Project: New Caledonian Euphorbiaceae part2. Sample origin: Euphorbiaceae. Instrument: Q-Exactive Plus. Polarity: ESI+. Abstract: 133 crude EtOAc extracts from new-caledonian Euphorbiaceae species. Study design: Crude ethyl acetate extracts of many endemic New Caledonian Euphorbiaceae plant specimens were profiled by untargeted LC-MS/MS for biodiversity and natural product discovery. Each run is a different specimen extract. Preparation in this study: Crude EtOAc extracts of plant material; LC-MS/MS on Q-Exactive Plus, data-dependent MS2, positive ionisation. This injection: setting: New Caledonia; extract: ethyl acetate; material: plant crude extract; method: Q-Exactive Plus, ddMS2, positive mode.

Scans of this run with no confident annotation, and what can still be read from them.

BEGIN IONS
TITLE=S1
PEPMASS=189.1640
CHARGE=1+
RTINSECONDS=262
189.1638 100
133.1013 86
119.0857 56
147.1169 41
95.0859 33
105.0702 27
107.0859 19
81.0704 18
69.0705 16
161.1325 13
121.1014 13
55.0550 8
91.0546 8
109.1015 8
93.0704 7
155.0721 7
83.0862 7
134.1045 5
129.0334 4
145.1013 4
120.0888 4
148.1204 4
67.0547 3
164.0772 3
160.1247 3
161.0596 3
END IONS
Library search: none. No formula scored well. By mass alone: 161.1325 C12H17+, 147.1169 C11H15+, 119.0857 C9H11+, 109.1015 C8H13+, 107.0859 C8H11+, 105.0702 C8H9+, 95.0859 C7H11+, 93.0704 C7H9+, 91.0546 C7H7+, 83.0862 C6H11+, 81.0704 C6H9+, 69.0705 C5H9+.

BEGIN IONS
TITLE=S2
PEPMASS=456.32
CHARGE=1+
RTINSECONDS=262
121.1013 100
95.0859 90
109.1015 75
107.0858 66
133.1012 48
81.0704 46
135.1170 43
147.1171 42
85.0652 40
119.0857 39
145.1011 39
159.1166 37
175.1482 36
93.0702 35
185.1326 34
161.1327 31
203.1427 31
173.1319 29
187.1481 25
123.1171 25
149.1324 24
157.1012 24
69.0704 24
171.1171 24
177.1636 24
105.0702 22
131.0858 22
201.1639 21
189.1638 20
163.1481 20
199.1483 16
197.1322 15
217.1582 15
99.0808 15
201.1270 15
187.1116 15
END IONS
Tentative composition C29H43O4+. What was isolated is the M+1 isotope of that ion. Estimated probability 0.72.

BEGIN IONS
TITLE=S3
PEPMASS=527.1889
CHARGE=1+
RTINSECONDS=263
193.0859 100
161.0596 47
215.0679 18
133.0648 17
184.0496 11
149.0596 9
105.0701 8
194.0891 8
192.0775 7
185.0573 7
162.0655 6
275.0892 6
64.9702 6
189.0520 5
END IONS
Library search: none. No formula scored well. By mass alone: 105.0701 C8H9+.

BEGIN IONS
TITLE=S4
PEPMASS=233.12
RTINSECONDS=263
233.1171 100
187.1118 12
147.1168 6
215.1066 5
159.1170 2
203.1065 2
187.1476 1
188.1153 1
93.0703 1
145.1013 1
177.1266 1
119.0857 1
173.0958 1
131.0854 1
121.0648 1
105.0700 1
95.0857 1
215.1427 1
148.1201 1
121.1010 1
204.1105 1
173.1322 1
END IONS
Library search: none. No formula scored well. By mass alone: 95.0857 C7H11+.

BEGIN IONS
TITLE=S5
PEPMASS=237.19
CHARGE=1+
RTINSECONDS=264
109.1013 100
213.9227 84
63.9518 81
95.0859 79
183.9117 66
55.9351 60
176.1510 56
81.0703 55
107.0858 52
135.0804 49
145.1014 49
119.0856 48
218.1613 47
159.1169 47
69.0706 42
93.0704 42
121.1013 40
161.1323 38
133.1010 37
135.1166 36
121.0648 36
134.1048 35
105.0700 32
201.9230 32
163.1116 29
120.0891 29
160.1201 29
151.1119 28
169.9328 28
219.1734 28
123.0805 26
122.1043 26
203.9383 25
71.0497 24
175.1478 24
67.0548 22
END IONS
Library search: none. No formula scored well.

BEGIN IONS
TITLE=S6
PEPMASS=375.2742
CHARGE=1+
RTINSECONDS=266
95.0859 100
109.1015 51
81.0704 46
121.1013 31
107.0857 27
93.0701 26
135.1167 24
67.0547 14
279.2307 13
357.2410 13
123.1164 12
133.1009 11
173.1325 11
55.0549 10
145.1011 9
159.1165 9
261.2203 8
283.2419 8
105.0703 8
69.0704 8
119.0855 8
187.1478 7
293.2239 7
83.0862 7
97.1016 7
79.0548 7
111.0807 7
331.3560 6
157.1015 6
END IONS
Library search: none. No formula scored well. By mass alone: 173.1325 C13H17+, 157.1015 C12H13+, 145.1011 C11H13+, 119.0855 C9H11+, 111.0807 C7H11O+, 109.1015 C8H13+, 107.0857 C8H11+, 105.0703 C8H9+, 97.1016 C7H13+, 95.0859 C7H11+, 93.0701 C7H9+, 83.0862 C6H11+, 81.0704 C6H9+, 79.0548 C6H7+, 69.0704 C5H9+, 67.0547 C5H7+, 55.0549 C4H7+.

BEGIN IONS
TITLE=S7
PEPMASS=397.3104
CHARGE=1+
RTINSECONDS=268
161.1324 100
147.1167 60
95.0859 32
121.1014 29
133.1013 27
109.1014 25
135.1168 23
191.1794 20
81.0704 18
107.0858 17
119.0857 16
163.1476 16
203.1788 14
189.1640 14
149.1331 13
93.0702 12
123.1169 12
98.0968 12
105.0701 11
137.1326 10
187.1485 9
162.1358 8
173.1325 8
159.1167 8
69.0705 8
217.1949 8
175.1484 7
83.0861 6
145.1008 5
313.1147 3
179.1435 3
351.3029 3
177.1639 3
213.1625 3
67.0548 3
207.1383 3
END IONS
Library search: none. No formula scored well. By mass alone: 173.1325 C13H17+, 161.1324 C12H17+, 159.1167 C12H15+, 149.1331 C11H17+, 147.1167 C11H15+, 137.1326 C10H17+, 119.0857 C9H11+, 109.1014 C8H13+, 107.0858 C8H11+, 105.0701 C8H9+, 98.0968 C6H12N+, 95.0859 C7H11+, 93.0702 C7H9+, 83.0861 C6H11+, 81.0704 C6H9+, 69.0705 C5H9+.

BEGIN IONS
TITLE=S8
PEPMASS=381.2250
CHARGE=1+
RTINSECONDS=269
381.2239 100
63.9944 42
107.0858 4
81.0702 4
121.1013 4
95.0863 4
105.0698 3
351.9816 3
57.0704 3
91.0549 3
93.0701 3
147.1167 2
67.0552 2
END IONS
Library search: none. No formula scored well. By mass alone: 147.1167 C11H15+, 107.0858 C8H11+, 105.0698 C8H9+, 95.0863 C7H11+, 93.0701 C7H9+, 91.0549 C7H7+, 81.0702 C6H9+, 57.0704 C4H9+.

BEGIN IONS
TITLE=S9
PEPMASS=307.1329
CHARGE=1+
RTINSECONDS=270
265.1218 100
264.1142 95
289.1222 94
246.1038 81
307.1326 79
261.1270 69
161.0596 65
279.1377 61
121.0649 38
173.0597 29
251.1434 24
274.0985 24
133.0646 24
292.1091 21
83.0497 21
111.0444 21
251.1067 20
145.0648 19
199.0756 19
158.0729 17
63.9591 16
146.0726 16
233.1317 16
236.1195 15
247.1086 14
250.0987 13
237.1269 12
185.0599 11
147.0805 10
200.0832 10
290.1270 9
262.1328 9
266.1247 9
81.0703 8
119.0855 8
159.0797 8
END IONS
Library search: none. No formula scored well. By mass alone: 121.0649 C8H9O+, 119.0855 C9H11+, 111.0444 C6H7O2+, 83.0497 C5H7O+, 81.0703 C6H9+.

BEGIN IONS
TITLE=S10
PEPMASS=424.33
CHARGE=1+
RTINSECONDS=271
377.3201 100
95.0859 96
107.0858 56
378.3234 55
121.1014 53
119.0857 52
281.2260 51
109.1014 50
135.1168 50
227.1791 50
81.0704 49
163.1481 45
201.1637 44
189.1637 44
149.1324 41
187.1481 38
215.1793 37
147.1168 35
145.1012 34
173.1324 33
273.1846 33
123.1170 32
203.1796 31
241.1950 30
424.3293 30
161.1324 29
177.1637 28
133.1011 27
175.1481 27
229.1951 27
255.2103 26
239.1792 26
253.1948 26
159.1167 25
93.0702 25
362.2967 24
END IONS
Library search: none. No formula scored well. By mass alone: 173.1324 C13H17+, 163.1481 C12H19+, 161.1324 C12H17+, 159.1167 C12H15+, 149.1324 C11H17+, 147.1168 C11H15+, 145.1012 C11H13+, 119.0857 C9H11+, 109.1014 C8H13+, 107.0858 C8H11+, 95.0859 C7H11+, 93.0702 C7H9+, 81.0704 C6H9+.

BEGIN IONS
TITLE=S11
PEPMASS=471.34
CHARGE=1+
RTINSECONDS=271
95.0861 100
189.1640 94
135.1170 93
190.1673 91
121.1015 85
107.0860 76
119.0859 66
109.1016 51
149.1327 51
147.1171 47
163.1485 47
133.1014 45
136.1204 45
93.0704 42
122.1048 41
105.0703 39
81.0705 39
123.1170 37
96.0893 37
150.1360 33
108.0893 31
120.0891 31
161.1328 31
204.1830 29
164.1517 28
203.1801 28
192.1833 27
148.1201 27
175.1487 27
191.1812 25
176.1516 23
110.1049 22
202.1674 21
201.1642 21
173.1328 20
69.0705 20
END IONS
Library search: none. No formula scored well. By mass alone: 173.1328 C13H17+, 163.1485 C12H19+, 161.1328 C12H17+, 149.1327 C11H17+, 147.1171 C11H15+, 119.0859 C9H11+, 109.1016 C8H13+, 107.0860 C8H11+, 105.0703 C8H9+, 95.0861 C7H11+, 93.0704 C7H9+, 81.0705 C6H9+, 69.0705 C5H9+.

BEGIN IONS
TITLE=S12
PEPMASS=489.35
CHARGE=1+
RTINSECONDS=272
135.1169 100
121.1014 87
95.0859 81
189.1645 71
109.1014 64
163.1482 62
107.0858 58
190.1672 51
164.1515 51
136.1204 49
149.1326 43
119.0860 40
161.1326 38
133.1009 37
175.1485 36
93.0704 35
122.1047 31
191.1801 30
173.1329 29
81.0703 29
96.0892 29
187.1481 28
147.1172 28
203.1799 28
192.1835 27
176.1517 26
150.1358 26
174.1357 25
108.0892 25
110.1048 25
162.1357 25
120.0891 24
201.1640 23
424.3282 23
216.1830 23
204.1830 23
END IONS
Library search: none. No formula scored well. By mass alone: 173.1329 C13H17+, 163.1482 C12H19+, 161.1326 C12H17+, 149.1326 C11H17+, 147.1172 C11H15+, 119.0860 C9H11+, 109.1014 C8H13+, 107.0858 C8H11+, 95.0859 C7H11+, 93.0704 C7H9+, 81.0703 C6H9+.

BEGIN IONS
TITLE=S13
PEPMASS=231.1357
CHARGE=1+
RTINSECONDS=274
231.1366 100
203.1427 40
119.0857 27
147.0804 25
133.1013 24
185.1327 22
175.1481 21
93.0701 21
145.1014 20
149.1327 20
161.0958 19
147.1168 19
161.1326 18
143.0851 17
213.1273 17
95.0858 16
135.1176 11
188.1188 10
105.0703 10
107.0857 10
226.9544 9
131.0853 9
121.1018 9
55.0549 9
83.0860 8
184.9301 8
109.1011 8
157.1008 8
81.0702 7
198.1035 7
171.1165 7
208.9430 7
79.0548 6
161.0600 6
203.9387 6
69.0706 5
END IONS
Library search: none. No formula scored well. By mass alone: 161.1326 C12H17+, 149.1327 C11H17+, 147.1168 C11H15+, 131.0853 C10H11+, 119.0857 C9H11+, 109.1011 C8H13+, 107.0857 C8H11+, 105.0703 C8H9+, 95.0858 C7H11+, 93.0701 C7H9+, 83.0860 C6H11+, 81.0702 C6H9+, 79.0548 C6H7+, 69.0706 C5H9+, 55.0549 C4H7+.

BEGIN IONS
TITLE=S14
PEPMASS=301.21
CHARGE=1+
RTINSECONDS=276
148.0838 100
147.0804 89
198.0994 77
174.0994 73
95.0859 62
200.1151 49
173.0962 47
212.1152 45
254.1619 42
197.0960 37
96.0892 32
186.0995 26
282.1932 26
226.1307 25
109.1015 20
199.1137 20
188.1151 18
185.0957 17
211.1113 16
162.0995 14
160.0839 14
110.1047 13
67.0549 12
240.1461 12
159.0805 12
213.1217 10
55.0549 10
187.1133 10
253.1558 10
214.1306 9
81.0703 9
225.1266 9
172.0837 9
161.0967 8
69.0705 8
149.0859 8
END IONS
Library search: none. No formula scored well. By mass alone: 95.0859 C7H11+, 81.0703 C6H9+, 69.0705 C5H9+, 67.0549 C5H7+, 55.0549 C4H7+.

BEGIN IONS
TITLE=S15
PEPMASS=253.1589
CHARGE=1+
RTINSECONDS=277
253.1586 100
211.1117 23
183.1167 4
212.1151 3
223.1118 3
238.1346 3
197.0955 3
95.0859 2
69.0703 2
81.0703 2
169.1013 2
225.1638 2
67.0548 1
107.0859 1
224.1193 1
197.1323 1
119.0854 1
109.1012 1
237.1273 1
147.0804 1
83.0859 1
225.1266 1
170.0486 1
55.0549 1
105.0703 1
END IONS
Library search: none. No formula scored well. By mass alone: 169.1013 C13H13+, 107.0859 C8H11+, 95.0859 C7H11+, 81.0703 C6H9+, 69.0703 C5H9+, 67.0548 C5H7+.

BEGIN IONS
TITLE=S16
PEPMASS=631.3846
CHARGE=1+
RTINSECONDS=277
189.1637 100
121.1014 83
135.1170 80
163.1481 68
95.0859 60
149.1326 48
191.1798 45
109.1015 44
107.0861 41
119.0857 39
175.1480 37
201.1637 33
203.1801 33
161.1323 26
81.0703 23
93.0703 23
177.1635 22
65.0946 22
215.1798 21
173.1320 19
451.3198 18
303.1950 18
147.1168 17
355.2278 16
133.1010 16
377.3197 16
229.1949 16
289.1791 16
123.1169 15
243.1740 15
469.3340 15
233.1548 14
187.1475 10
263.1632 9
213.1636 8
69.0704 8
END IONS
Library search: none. No formula scored well. By mass alone: 163.1481 C12H19+, 161.1323 C12H17+, 149.1326 C11H17+, 147.1168 C11H15+, 119.0857 C9H11+, 109.1015 C8H13+, 107.0861 C8H11+, 95.0859 C7H11+, 93.0703 C7H9+, 81.0703 C6H9+, 69.0704 C5H9+.
